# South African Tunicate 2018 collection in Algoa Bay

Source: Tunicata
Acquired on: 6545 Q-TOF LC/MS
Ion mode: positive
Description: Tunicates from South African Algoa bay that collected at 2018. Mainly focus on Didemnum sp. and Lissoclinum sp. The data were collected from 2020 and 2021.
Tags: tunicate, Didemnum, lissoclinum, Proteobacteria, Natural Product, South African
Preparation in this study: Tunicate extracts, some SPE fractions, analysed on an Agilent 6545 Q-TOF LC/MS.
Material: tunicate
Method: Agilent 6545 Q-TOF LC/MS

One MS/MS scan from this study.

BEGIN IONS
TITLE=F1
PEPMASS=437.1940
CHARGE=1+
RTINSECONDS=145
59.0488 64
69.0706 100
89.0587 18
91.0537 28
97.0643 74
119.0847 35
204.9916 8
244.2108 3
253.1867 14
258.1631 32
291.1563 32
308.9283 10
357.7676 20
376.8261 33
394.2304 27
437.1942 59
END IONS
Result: Best ion formula, uncertain: C24H30NaO6+. This scan alone may not settle the call.
Peak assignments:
- m/z 59.0488 C3H7O+
- m/z 69.0706 C5H9+
- m/z 91.0537 C7H7+
- m/z 97.0643 C6H9O+
- m/z 119.0847 C9H11+
- m/z 291.1563 C15H24NaO4+
- m/z 437.1942 C24H30NaO6+ precursor
Candidates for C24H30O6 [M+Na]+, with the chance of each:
- Eplerenone, COC(=O)C1CC2=CC(=O)CCC2(C)C23OC2CC2(C)C(CCC24CCC(=O)O4)C13 0.27
- CC(=O)Oc1c(OCC=C(C)CCC=C(C)C)c2cccc(OC(C)C)c2oc1=O 0.03
- CC(=O)Oc1c(OCC=C(C)CCC=C(C)C)c(=O)oc2c(OC(C)C)cccc12 0.03
- not listed 0.67
